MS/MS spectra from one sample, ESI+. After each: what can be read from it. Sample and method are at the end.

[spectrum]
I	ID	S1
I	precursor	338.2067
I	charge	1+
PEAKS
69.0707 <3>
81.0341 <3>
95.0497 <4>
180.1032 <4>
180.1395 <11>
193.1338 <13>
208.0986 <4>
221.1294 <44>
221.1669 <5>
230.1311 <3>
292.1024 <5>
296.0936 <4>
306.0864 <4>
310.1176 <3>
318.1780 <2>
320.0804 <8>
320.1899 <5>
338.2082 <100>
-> Tentative composition C17H28N3O4+. A better scan would help confirm this. Observed at 11.6 min.
Peak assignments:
  69.0707 C5H9+
  81.0341 C5H5O+
  95.0497 C6H7O+
  180.1032 C10H14NO2+ (loss of C7H14N2O2)
  180.1395 C11H18NO+ (loss of C6H10N2O3)
  193.1338 C11H17N2O+ (loss of C6H11NO3)
  208.0986 C11H14NO3+ (loss of C6H14N2O)
  221.1294 C12H17N2O2+ (loss of C5H11NO2)
  338.2082 precursor

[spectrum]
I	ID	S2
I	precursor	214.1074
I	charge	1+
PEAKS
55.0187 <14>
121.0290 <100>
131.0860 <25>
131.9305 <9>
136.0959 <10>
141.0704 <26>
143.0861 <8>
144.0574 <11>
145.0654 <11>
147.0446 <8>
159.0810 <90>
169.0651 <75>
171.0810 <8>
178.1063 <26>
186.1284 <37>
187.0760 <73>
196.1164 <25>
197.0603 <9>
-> Tentative composition C10H16NO4+. Much of the strong signal is not assigned to this ion. Observed at 11.6 min.

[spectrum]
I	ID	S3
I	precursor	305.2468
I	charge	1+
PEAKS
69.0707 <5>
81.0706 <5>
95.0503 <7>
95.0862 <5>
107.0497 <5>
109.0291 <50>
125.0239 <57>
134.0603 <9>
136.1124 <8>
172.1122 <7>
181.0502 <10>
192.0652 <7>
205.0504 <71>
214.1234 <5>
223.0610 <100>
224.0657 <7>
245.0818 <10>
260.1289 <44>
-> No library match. No confident formula. Low-mass fragments fit 109.0291 C6H5O2+, 107.0497 C7H7O+, 81.0706 C6H9+, 69.0707 C5H9+. Observed at 11.6 min.

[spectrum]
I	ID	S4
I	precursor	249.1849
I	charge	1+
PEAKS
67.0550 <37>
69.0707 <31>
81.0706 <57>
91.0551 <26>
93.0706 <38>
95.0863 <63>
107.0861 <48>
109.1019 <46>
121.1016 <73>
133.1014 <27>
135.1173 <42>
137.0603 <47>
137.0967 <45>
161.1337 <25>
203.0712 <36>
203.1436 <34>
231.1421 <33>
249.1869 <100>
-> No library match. No confident formula. Precursor loses C2H6O to 203.1436. Low-mass fragments fit 161.1337 C12H17+, 137.0967 C9H13O+, 135.1173 C10H15+, 133.1014 C10H13+, 121.1016 C9H13+, 109.1019 C8H13+, 107.0861 C8H11+, 95.0863 C7H11+, 93.0706 C7H9+, 91.0551 C7H7+, 81.0706 C6H9+, 69.0707 C5H9+, 67.0550 C5H7+. Often a marker: 91.0551 (benzyl or tropylium); isomers are possible. Observed at 11.6 min.

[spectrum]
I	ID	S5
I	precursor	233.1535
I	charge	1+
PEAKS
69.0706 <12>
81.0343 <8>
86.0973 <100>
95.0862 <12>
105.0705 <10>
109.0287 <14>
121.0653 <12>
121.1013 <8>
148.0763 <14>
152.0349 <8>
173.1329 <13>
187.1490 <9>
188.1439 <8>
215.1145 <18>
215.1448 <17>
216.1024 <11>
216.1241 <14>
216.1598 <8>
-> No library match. No confident formula. Precursor loses H2O to 215.1448, C2H4O2 to 173.1329. Low-mass fragments fit 173.1329 C13H17+, 121.1013 C9H13+, 121.0653 C8H9O+, 109.0287 C6H5O2+, 105.0705 C8H9+, 95.0862 C7H11+, 86.0973 C5H12N+, 81.0343 C5H5O+, 69.0706 C5H9+. Often a marker: 86.0973 (leucine or isoleucine immonium); isomers are possible. Observed at 11.6 min.

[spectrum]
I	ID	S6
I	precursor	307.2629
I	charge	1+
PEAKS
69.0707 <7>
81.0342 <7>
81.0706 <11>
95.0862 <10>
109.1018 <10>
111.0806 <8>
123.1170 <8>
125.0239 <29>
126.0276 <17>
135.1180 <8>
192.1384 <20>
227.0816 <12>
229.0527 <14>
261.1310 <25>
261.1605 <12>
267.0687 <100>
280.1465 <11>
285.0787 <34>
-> Tentative composition C20H35O2+. Much of the strong signal is not assigned to this ion. Observed at 11.6 min.

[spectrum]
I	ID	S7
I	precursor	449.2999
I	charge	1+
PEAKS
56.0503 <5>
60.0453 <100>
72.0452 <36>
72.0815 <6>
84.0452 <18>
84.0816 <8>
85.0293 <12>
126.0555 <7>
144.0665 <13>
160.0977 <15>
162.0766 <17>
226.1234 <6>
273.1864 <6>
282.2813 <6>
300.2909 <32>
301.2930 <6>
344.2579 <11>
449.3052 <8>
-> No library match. Formula candidates: C25H41N2O5+, score 0.26. Low-mass fragments fit 160.0977 C7H14NO3+, 144.0665 C6H10NO3+, 126.0555 C6H8NO2+, 85.0293 C4H5O2+, 84.0816 C5H10N+, 84.0452 C4H6NO+, 72.0815 C4H10N+, 72.0452 C3H6NO+, 60.0453 C2H6NO+, 56.0503 C3H6N+. Often a marker: 84.0452 (glutamate or glutamine fragment); isomers are possible. Observed at 11.6 min.

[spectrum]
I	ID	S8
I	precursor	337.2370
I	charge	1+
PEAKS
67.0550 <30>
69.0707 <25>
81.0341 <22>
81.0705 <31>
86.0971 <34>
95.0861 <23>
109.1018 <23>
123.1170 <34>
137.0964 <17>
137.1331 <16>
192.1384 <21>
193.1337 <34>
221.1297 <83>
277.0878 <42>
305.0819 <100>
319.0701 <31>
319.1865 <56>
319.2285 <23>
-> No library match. No confident formula. Precursor loses H2O to 319.2285. Low-mass fragments fit 137.1331 C10H17+, 137.0964 C9H13O+, 123.1170 C9H15+, 109.1018 C8H13+, 95.0861 C7H11+, 86.0971 C5H12N+, 81.0705 C6H9+, 81.0341 C5H5O+, 69.0707 C5H9+, 67.0550 C5H7+. Often a marker: 86.0971 (leucine or isoleucine immonium); isomers are possible. Observed at 11.6 min.

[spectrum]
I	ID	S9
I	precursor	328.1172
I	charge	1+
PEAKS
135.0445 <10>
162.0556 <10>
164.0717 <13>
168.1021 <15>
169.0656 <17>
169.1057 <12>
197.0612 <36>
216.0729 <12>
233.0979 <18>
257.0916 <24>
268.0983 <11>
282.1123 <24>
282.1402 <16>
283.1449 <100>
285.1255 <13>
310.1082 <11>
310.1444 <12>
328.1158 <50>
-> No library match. No confident formula. Precursor loses H2O to 310.1082, CH2O2 to 282.1123, C2H4O2 to 268.0983. Observed at 11.6 min.

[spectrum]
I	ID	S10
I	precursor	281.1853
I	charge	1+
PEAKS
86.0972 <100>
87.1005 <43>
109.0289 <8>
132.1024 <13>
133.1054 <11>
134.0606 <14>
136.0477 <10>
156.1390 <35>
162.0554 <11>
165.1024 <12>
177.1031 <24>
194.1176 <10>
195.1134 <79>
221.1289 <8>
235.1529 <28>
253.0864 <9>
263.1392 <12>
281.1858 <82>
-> Tentative composition C15H25N2O3+. A better scan would help confirm this. Observed at 11.6 min.
Peak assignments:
  86.0972 C5H12N+ (loss of C10H13NO3)
  109.0289 C6H5O2+ (loss of C9H20N2O)
  132.1024 C6H14NO2+ (loss of C9H11NO)
  134.0606 C8H8NO+ (loss of C7H17NO2)
  156.1390 C9H18NO+ (loss of C6H7NO2)
  165.1024 C9H13N2O+ (loss of C6H12O2)
  177.1031 C10H13N2O+ (loss of C5H12O2)
  194.1176 C11H16NO2+ (loss of C4H9NO)
  195.1134 C10H15N2O2+ (loss of C5H10O)
  221.1289 C12H17N2O2+ (loss of C3H8O)
  281.1858 precursor

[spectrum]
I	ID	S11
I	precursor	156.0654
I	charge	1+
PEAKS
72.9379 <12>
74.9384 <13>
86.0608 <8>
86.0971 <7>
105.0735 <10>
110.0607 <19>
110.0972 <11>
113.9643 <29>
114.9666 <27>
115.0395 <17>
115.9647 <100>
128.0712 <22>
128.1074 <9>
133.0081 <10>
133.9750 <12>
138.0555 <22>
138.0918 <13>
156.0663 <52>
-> Tentative composition C7H10NO3+. The call may need more than this one scan. Observed at 11.6 min.

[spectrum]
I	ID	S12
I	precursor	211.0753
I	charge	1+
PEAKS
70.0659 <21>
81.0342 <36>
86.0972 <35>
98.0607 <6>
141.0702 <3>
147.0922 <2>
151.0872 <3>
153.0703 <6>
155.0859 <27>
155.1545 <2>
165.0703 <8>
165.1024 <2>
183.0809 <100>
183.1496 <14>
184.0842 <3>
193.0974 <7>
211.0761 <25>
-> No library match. No confident formula. Precursor loses CO to 183.0809. Low-mass fragments fit 155.0859 C12H11+, 86.0972 C5H12N+, 81.0342 C5H5O+, 70.0659 C4H8N+. Often a marker: 86.0972 (leucine or isoleucine immonium), 70.0659 (proline immonium); isomers are possible. Observed at 11.6 min.

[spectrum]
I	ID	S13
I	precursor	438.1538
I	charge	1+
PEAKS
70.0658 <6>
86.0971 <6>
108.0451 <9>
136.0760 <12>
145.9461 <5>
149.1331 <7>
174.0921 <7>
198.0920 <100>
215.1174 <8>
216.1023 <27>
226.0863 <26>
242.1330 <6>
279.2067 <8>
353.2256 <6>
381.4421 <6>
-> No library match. No confident formula. Low-mass fragments fit 149.1331 C11H17+, 136.0760 C8H10NO+, 108.0451 C6H6NO+, 86.0971 C5H12N+, 70.0658 C4H8N+. Observed at 11.6 min.

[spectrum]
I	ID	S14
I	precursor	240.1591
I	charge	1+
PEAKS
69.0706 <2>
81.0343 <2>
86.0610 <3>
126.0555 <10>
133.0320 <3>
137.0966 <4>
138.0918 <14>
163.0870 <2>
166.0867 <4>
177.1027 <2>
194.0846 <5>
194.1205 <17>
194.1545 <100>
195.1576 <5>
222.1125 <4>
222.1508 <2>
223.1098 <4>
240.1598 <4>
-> C13H22NO3+; most likely C13H21NO3 as [M+H]+. No structure assigned. Observed at 11.6 min.
Peak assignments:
  126.0555 C6H8NO2+ (loss of C7H14O)
  137.0966 C9H13O+ (loss of C4H9NO2)
  138.0918 C8H12NO+ (loss of C5H10O2)
  194.1545 C12H20NO+ (loss of CH2O2)
  240.1598 precursor

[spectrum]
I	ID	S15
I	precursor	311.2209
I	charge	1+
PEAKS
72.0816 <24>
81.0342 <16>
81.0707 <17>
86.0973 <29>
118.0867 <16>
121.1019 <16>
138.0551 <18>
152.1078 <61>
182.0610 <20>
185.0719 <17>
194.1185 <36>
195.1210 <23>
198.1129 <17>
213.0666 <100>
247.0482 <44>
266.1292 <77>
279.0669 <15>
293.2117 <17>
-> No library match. No confident formula. Precursor loses H2O to 293.2117. Low-mass fragments fit 121.1019 C9H13+, 118.0867 C5H12NO2+, 86.0973 C5H12N+, 81.0707 C6H9+, 81.0342 C5H5O+, 72.0816 C4H10N+. Often a marker: 86.0973 (leucine or isoleucine immonium); isomers are possible. Observed at 11.6 min.

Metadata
Source given for the study: cereal vinegar sediment (food)
MS platform: Q Exactive HF-X
Preparation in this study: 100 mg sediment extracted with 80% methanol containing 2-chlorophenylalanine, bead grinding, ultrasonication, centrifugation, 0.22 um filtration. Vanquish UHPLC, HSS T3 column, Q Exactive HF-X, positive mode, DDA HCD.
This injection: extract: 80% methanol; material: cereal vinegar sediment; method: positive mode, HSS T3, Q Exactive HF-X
Title: LC-MS raw data for cereal vinegar sediments
MassIVE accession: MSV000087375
